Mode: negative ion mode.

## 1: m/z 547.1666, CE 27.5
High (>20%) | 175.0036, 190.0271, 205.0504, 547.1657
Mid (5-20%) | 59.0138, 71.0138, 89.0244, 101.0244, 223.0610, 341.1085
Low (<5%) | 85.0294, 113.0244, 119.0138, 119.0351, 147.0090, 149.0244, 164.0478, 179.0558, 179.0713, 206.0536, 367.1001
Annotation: Assigned ions: 205.0504 C11H9O4-, 59.0138 C2H3O2-. Likely Sibiricose A1, COc1cc(C=CC(=O)OCC2OC(OC3(CO)OC(CO)C(O)C3O)C(O)C(O)C2O)cc(OC)c1O or a close isomer (C23H32O15, [M-H]-). Likely class: Cinnamic acids and derivatives.
Possible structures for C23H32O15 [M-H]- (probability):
  15% Sibiricose A1, COc1cc(C=CC(=O)OCC2OC(OC3(CO)OC(CO)C(O)C3O)C(O)C(O)C2O)cc(OC)c1O
  85% not listed

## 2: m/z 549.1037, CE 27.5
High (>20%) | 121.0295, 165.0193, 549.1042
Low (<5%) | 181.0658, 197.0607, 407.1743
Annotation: Assigned ions: 165.0193 C8H5O4-, 121.0295 C7H5O2-. [M-H]- of C28H22O12; a weak lead is O=C(O)c1ccc(C(=O)OCCOC(=O)c2ccc(C(=O)OCCOC(=O)c3ccc(C(=O)O)cc3)cc2)cc1 or something close to it.
Possible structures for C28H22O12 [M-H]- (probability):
  38% O=C(O)c1ccc(C(=O)OCCOC(=O)c2ccc(C(=O)OCCOC(=O)c3ccc(C(=O)O)cc3)cc2)cc1
  62% not listed

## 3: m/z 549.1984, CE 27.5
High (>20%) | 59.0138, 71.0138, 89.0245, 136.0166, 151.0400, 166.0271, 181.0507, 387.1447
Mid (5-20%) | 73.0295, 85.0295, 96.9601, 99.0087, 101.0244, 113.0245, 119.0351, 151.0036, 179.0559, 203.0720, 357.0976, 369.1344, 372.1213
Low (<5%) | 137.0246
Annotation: Peaks explained: 387.1447 C21H23O7-, 181.0507 C9H9O4-, 59.0138 C2H3O2-. [M-H]- of C27H34O12; a weak lead is Isoeucommin A, COc1cc(C2OCC3C(c4cc(OC)c(O)c(OC)c4)OCC23)ccc1OC1OC(CO)C(O)C(O)C1O or something close to it. Likely class: Lignan glycosides.

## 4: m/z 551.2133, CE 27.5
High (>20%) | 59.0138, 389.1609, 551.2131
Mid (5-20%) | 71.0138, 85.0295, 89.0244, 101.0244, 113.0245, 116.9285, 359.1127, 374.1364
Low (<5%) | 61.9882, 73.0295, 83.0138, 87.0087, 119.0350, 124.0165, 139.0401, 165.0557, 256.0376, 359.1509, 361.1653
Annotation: Fragment formulas: 389.1609 C21H25O7-, 101.0244 C4H5O3-, 71.0138 C3H3O2-, 59.0138 C2H3O2-. [M-H]- of C27H36O12; a weak lead is COc1cc(C2c3c(cc(OC)c(O)c3OC)CC(CO)C2COC2OC(CO)C(O)C(O)C2O)ccc1O or something close to it. Likely class: Lignan glycosides.

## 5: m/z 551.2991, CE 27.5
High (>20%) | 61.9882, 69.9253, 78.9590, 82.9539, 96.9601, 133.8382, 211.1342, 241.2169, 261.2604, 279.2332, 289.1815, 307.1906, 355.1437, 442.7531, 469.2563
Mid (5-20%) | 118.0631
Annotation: Fragments: 289.1815 C18H25O3-, 279.2332 C18H31O2-, 78.9590 O3P-. Best ion formula, uncertain: C26H48O10P-.

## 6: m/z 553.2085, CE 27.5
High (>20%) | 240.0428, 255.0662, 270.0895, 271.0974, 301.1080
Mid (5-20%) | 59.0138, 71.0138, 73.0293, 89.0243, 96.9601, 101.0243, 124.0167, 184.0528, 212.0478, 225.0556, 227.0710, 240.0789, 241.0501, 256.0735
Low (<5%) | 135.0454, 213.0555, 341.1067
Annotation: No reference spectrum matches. Formula: undetermined. Fragments with one fitting formula: 101.0243 C4H5O3-, 89.0243 C3H5O3-, 73.0293 C3H5O2-, 71.0138 C3H3O2-, 59.0138 C2H3O2-.

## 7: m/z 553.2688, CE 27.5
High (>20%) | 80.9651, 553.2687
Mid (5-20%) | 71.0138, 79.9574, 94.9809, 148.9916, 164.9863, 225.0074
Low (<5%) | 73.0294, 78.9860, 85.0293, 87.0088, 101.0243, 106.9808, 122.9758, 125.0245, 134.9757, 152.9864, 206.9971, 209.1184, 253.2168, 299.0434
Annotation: Main product ions: 225.0074 C6H9O7S-, 80.9651 HO3S-. Likely formula C25H46O11S ([M-H]-, ion C25H45O11S-). Likely class: Glycerolipids.

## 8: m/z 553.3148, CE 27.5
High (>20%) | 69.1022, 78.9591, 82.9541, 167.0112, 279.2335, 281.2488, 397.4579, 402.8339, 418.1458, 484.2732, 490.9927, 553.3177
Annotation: Assigned ions: 281.2488 C18H33O2-, 279.2335 C18H31O2-, 167.0112 C4H8O5P-, 78.9591 O3P-. Best ion formula, uncertain: C26H50O10P-. Some main peaks are unassigned, so the spectrum may be mixed.

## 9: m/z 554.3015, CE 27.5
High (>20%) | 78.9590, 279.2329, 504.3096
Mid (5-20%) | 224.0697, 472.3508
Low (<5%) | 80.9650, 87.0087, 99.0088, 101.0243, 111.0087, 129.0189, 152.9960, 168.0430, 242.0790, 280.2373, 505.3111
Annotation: Likely the lipid LPC 18:2 (C26H50NO7P, [M+Cl]-).

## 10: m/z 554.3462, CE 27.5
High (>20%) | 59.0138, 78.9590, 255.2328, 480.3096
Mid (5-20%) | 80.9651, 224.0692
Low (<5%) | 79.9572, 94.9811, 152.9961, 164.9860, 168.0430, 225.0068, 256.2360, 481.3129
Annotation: Fragment formulas: 480.3096 C23H47NO7P-, 255.2328 C16H31O2-. Likely the lipid LPC 16:0 (C24H50NO7P, [M+CH3COO]-).

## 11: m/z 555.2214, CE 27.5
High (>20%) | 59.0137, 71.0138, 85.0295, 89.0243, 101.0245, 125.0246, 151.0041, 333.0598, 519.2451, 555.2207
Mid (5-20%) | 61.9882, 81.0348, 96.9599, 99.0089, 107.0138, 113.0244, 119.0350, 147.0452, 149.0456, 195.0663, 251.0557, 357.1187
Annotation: Fragment formulas: 519.2451 C24H39O12-, 59.0137 C2H3O2-. Best ion formula, uncertain: C24H40ClO12-.

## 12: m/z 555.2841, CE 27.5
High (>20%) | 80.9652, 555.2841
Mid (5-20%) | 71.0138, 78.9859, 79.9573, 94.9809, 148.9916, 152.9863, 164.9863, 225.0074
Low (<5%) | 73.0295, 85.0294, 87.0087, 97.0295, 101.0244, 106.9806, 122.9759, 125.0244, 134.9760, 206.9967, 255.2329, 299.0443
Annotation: Peaks explained: 225.0074 C6H9O7S-, 164.9863 C4H5O5S-, 94.9809 CH3O3S-, 80.9652 HO3S-. A weak lead: SQMG 16:0, C25H48O11S, [M-H]-.

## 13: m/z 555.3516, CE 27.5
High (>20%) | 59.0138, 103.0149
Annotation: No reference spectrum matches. Formula: undetermined. Fragments with one fitting formula: 59.0138 C2H3O2-.

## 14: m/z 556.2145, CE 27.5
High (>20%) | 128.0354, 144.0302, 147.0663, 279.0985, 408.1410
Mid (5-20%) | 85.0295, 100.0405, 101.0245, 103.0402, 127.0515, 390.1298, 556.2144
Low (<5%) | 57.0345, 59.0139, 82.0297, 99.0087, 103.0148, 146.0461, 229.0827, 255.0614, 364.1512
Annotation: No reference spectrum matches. Formula: undetermined. Fragments with one fitting formula: 147.0663 C6H11O4-, 144.0302 C5H6NO4-, 128.0354 C5H6NO3-, 127.0515 C5H7N2O2-, 103.0402 C4H7O3-, 101.0245 C4H5O3-, 100.0405 C4H6NO2-, 85.0295 C4H5O2-.

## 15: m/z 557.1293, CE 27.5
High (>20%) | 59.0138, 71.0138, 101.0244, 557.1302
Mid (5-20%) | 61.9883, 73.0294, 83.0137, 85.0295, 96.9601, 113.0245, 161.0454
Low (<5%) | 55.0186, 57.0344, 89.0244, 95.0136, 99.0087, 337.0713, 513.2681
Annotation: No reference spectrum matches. Tentative formulas, best first: C27H25O13- 0.73. Fragments with one fitting formula: 161.0454 C6H9O5-, 113.0245 C5H5O3-, 101.0244 C4H5O3-, 85.0295 C4H5O2-, 83.0137 C4H3O2-, 73.0294 C3H5O2-, 71.0138 C3H3O2-, 59.0138 C2H3O2-.

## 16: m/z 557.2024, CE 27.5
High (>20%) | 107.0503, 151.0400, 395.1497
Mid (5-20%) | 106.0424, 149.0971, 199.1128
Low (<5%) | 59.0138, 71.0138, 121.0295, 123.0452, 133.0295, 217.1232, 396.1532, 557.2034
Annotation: Main product ions: 395.1497 C23H23O6-, 199.1128 C14H15O-, 151.0400 C8H7O3-, 149.0971 C10H13O-, 133.0295 C8H5O2-, 107.0503 C7H7O-. Likely formula C29H34O11 ([M-H]-, ion C29H33O11-).

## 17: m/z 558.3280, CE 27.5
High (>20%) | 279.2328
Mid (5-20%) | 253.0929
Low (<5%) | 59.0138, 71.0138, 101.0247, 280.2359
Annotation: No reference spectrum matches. Tentative formulas, best first: C28H48NO10- 0.89. Under C28H48NO10-: assigned ions: 279.2328 C18H31O2-, 253.0929 C9H17O8-.

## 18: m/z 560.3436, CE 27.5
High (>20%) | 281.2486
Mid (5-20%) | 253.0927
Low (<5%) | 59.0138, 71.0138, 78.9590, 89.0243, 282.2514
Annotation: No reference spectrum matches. Tentative formulas, best first: C28H50NO10- 0.89. Under C28H50NO10-: peaks explained: 281.2486 C18H33O2-, 253.0927 C9H17O8-.

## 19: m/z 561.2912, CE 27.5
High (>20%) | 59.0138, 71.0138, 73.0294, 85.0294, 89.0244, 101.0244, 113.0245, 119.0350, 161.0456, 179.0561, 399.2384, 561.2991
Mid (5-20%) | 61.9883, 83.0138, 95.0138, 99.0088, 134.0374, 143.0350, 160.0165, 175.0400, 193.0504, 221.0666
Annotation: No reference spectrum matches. Tentative formulas, best first: C27H45O12- 0.90. Under C27H45O12-: assigned ions: 101.0244 C4H5O3-, 89.0244 C3H5O3-, 71.0138 C3H3O2-, 59.0138 C2H3O2-. Losses from the precursor: C6H10O5 to 399.2384.

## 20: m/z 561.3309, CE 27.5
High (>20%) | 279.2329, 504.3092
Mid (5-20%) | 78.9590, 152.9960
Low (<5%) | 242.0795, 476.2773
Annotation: Fragment formulas: 504.3092 C25H47NO7P-, 279.2329 C18H31O2-, 152.9960 C3H6O5P-, 78.9590 O3P-. Best ion formula, uncertain: C27H50N2O8P-.
Possible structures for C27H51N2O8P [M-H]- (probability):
  13% CCCCCC=CCC=CCCCCCCCC(=O)OCC(COP(=O)(O)OCCN(C)C)OC(=O)NC (in silico)
  87% not listed

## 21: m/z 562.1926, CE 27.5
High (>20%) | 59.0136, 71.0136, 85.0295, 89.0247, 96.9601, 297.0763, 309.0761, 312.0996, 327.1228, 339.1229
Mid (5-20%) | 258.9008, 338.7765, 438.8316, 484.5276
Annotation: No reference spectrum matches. Formula: undetermined. Fragments with one fitting formula: 89.0247 C3H5O3-, 85.0295 C4H5O2-, 71.0136 C3H3O2-, 59.0136 C2H3O2-. Possible markers: 89.0247 (lactate).

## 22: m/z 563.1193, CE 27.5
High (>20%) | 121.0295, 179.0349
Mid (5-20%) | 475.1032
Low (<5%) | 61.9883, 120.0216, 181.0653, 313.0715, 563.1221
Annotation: Main product ions: 475.1032 C26H19O9-, 179.0349 C9H7O4-, 121.0295 C7H5O2-. Likely formula C29H24O12 ([M-H]-, ion C29H23O12-).

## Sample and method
Species named by the depositors: Rostellularia procumbens
MS platform: Q Exactive
Study: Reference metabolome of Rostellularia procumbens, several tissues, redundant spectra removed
